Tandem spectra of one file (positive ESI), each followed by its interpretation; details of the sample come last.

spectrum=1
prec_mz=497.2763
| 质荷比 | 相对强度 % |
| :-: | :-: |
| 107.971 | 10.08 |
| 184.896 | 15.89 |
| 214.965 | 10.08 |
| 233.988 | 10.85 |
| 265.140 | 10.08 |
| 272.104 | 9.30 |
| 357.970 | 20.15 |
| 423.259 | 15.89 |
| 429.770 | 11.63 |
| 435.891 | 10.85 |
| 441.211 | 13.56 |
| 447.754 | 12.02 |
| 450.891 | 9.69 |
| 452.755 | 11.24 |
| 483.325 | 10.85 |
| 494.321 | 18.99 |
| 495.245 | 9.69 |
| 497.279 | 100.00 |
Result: Ion formula C28H43NaO4P+; adduct and structure open. This ion alone may not settle the call. Some main peaks are unassigned, so the spectrum may be mixed. Eluted at 603 s.

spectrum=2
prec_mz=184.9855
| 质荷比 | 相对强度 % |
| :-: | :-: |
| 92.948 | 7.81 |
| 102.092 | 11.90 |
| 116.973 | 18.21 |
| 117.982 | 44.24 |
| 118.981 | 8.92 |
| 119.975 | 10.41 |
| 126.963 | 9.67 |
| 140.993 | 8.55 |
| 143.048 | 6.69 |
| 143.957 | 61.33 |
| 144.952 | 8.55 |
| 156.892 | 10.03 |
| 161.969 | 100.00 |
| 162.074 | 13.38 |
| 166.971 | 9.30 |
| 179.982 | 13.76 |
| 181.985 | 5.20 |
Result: Reads as inorganic or metal-containing ion. Eluted at 681 s.

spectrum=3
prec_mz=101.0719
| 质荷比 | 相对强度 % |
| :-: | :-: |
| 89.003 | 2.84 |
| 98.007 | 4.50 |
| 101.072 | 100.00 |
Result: Ion formula C4H9N2O+; adduct and structure open. A better scan would help confirm this. Eluted at 738 s.

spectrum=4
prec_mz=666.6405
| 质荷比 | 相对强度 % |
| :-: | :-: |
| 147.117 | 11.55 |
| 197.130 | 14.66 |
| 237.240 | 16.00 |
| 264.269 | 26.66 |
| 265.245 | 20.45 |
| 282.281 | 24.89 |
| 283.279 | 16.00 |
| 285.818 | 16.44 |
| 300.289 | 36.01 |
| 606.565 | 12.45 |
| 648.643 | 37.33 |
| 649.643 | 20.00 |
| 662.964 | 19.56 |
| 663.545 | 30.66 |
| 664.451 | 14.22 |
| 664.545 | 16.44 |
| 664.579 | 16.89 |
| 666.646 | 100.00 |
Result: Ion formula probably C42H84NO4+. Some main peaks are unassigned, so the spectrum may be mixed. Eluted at 738 s.

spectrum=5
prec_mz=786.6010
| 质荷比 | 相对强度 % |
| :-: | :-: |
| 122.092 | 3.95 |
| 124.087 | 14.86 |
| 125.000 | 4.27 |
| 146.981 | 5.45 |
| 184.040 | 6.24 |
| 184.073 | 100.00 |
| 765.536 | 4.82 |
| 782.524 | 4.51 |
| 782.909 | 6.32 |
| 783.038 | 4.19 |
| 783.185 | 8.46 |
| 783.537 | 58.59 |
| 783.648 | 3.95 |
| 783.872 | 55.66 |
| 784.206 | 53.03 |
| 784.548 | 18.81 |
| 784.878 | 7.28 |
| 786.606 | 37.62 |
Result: Ion formula probably C44H85NO8P+. Some main peaks are unassigned, so the spectrum may be mixed. Eluted at 773 s.

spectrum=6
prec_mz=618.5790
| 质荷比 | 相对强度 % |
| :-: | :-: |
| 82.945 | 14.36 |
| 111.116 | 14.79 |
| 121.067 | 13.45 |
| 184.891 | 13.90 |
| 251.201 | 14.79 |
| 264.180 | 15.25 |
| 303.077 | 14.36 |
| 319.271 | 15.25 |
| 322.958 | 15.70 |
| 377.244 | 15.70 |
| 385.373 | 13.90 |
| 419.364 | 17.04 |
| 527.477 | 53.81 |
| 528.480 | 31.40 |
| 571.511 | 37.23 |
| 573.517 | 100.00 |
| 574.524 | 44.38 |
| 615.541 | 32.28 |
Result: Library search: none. No confident formula. Losses from the precursor: C2H7N to 573.517. Eluted at 787 s.

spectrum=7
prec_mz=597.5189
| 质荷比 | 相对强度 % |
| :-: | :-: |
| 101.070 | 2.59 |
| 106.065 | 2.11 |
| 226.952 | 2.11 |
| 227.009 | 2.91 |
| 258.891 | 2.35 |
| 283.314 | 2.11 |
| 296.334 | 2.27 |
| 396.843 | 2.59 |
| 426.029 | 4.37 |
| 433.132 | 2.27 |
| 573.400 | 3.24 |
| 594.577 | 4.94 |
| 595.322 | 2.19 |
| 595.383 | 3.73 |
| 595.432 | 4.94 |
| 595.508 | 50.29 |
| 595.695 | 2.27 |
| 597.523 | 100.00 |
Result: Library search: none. Tentative formulas, best first: C35H69N2O5+ 0.09. Eluted at 797 s.

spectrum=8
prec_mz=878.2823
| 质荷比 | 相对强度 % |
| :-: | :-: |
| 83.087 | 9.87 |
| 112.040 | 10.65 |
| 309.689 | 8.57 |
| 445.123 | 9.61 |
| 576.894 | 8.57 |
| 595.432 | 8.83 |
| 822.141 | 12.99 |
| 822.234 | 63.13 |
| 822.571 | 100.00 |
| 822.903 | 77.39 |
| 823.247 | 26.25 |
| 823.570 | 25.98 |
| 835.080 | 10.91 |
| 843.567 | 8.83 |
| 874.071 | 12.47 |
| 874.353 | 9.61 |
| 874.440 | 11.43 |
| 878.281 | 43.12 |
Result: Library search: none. No confident formula. Eluted at 809 s.

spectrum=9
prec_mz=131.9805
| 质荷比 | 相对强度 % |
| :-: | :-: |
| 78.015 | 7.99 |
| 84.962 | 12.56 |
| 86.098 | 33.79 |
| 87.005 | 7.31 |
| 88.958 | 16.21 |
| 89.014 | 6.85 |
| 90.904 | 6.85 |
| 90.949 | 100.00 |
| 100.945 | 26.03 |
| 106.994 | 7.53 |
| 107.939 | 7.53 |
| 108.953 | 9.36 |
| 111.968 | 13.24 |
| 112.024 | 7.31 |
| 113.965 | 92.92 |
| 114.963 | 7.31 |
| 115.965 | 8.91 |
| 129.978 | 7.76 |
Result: Reads as inorganic or metal-containing ion. A better scan would help confirm this. Eluted at 898 s.

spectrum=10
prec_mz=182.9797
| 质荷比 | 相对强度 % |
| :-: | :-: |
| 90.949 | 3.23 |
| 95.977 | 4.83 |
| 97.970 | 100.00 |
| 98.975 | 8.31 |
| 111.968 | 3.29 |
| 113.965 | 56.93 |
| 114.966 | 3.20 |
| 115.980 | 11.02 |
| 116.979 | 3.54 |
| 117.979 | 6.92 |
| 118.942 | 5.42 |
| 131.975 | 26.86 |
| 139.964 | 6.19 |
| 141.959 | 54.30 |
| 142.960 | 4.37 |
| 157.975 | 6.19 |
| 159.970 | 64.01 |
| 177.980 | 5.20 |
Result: Reads as inorganic or metal-containing ion. Eluted at 900 s.

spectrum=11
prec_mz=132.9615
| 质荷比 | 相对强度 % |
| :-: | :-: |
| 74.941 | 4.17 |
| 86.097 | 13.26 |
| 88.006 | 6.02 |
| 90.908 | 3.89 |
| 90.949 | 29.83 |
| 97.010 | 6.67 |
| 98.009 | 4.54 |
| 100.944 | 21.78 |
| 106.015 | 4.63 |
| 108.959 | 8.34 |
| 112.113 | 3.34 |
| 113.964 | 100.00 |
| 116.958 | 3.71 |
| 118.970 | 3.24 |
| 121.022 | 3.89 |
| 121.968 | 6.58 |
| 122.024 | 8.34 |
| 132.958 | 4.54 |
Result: Reads as inorganic or metal-containing ion. Eluted at 900 s.

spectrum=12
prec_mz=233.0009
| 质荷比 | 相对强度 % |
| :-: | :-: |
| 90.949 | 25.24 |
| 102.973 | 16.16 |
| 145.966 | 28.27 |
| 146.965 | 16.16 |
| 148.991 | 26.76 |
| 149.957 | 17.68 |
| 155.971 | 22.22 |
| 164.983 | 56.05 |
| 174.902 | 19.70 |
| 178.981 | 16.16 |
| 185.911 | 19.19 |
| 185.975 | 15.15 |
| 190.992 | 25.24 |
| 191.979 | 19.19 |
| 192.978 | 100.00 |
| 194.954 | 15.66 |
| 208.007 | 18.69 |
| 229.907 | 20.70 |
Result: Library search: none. No confident formula. Losses from the precursor: C2H2O to 190.992. Eluted at 901 s.

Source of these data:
Mass spectrometer: maXis
Study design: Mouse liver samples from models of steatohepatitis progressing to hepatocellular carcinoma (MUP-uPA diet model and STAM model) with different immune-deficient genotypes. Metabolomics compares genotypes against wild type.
Sample metadata: run type: blank
Data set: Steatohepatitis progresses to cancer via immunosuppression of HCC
Keywords: HCC, NAFLD, NASH
Accession: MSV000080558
